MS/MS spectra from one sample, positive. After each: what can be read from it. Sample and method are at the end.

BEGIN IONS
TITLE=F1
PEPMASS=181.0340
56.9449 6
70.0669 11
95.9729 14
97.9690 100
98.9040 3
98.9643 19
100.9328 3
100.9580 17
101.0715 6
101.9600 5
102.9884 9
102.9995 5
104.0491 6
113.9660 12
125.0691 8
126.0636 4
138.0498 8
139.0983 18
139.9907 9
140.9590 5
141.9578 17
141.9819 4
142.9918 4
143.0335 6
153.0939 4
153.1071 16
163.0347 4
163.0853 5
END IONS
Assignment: Likely inorganic or metal-containing ion. This scan alone may not settle the call. It comes off at 134 s.

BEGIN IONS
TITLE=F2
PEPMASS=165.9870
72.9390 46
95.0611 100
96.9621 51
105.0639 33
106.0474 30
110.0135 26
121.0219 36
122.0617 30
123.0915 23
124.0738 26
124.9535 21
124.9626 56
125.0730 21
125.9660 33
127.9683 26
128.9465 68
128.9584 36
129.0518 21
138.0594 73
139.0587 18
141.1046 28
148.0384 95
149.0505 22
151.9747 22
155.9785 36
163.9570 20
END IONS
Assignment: Not annotated. It comes off at 146 s.

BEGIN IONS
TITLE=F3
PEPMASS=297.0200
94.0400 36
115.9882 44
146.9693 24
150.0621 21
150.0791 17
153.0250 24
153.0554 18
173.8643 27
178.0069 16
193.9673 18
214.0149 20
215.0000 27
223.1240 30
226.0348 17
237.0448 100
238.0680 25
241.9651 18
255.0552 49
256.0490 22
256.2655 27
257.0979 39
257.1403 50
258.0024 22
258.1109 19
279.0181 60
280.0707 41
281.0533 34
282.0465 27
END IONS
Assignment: Small ions: 94.0400 C4H4N3+. It comes off at 148 s.

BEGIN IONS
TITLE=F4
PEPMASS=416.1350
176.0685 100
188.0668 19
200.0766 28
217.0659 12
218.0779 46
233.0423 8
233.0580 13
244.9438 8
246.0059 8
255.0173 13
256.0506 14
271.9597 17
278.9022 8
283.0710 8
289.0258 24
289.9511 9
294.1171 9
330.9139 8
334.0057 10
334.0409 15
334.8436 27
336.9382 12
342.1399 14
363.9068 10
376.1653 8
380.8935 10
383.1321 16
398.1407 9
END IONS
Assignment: Ion formula probably C21H22NO8+. It comes off at 150 s.

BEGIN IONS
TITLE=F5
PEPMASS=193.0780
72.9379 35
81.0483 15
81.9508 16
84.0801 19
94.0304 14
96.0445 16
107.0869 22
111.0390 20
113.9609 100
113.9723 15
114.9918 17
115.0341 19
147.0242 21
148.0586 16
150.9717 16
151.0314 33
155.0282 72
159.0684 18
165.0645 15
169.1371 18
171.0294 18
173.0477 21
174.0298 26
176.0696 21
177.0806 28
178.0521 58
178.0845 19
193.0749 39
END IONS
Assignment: Precursor loses C3H6 to 151.0314. It comes off at 153 s.

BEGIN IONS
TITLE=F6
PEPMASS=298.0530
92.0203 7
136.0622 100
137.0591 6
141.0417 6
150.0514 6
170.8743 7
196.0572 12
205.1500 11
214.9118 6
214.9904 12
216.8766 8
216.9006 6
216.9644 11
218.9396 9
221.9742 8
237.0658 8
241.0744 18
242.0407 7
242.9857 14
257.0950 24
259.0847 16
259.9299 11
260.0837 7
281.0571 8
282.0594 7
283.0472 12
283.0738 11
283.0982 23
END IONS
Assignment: Unassigned. It comes off at 159 s.

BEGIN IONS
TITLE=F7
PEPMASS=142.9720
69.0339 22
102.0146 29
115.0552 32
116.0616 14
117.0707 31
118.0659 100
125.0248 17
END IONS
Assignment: No annotation. It comes off at 162 s.

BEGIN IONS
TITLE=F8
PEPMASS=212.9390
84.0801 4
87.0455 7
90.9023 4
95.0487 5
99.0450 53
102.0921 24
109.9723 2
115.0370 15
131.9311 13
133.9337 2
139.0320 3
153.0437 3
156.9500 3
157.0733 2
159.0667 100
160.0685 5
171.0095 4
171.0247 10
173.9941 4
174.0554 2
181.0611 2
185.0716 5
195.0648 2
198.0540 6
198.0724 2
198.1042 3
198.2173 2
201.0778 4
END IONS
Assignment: Unassigned. It comes off at 164 s.

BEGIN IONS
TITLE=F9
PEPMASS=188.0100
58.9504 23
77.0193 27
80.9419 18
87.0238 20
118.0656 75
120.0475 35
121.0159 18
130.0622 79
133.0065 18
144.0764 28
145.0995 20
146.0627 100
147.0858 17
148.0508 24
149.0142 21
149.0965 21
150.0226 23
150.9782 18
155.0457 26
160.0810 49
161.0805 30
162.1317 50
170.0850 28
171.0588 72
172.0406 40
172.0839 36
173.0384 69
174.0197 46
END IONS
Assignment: No confident match or formula. It comes off at 165 s.

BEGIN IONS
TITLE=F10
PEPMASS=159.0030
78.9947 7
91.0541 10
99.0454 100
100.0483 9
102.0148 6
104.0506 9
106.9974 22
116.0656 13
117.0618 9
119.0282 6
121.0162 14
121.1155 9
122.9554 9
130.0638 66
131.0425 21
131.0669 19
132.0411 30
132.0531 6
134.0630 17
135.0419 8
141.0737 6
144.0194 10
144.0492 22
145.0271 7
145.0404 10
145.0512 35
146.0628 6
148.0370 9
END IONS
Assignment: Unknown. It comes off at 166 s.

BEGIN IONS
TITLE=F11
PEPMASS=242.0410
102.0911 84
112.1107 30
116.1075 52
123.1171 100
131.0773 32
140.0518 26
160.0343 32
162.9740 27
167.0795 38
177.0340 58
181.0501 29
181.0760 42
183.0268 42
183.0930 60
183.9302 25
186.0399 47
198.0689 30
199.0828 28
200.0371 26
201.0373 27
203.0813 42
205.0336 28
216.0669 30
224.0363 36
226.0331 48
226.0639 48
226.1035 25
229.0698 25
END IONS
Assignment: No confident match or formula. It comes off at 167 s.

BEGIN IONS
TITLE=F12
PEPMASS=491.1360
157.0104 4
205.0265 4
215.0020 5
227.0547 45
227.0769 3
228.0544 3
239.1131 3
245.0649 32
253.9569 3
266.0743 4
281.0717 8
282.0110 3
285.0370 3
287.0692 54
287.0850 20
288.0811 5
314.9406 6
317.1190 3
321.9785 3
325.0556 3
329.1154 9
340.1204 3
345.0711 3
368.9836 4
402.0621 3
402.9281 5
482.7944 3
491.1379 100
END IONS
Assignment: Composition C18H28NaO14+; not identified further. This scan alone may not settle the call. It comes off at 171 s.

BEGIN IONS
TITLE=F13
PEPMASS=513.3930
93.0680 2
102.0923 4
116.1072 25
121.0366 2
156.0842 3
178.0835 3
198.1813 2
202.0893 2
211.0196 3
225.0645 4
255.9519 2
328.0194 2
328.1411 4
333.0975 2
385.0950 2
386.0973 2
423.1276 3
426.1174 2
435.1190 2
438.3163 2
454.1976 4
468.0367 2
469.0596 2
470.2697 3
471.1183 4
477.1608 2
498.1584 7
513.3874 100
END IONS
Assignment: Small ions: 116.1072 C6H14NO+, 102.0923 C5H12NO+. It comes off at 176 s.

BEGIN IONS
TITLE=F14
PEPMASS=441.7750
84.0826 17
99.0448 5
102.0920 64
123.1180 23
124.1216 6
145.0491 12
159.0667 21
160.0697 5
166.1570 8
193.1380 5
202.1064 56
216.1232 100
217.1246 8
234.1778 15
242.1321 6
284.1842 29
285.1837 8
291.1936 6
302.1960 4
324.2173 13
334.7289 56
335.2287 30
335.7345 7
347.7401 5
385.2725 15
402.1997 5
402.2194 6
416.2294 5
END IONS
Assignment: Small ions: 159.0667 C8H7N4+, 102.0920 C5H12NO+, 99.0448 C5H7O2+. It comes off at 179 s.

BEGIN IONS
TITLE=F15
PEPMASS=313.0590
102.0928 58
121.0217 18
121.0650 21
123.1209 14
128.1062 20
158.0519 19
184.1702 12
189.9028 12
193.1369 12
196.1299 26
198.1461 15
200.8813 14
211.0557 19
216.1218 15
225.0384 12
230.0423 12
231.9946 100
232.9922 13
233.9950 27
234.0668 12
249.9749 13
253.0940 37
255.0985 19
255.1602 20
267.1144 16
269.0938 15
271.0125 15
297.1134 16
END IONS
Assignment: Precursor loses C3H6 to 271.0125. Small ions: 121.0650 C8H9O+. It comes off at 181 s.

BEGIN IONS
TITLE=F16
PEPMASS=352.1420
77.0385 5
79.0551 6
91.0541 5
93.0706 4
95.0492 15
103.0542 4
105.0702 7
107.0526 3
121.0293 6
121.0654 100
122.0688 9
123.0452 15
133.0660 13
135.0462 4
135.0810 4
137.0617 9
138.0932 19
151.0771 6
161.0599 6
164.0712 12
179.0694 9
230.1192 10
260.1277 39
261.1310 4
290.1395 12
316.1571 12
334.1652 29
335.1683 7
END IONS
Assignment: Small ions: 121.0654 C8H9O+, 105.0702 C8H9+, 95.0492 C6H7O+, 91.0541 C7H7+, 79.0551 C6H7+. It comes off at 182 s.

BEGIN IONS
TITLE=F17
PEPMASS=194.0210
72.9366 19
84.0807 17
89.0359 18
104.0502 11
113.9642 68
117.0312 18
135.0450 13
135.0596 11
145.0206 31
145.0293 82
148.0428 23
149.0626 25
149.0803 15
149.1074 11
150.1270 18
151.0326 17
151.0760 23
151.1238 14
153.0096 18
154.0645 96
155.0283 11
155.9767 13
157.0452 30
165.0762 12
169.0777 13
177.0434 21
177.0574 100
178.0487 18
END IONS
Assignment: No confident match or formula. It comes off at 182 s.

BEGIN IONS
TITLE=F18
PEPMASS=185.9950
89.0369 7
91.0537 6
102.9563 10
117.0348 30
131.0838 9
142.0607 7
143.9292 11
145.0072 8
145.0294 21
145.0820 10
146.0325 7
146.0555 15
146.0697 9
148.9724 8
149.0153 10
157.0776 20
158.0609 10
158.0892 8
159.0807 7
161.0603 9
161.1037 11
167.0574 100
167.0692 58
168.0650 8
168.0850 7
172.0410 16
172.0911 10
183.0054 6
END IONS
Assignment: Unassigned. It comes off at 182 s.

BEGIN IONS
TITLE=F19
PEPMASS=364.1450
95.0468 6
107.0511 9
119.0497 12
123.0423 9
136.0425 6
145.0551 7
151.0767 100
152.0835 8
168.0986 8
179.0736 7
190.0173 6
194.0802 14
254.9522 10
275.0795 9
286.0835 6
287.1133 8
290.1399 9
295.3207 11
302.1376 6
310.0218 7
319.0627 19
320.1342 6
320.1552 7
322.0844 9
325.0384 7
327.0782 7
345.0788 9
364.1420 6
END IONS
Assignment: Not annotated. It comes off at 189 s.

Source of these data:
Organism or sample type: Lecanicillium psalliotae
MS platform: Xevo TQ MS
Medium: oats
Strain: H35
Project: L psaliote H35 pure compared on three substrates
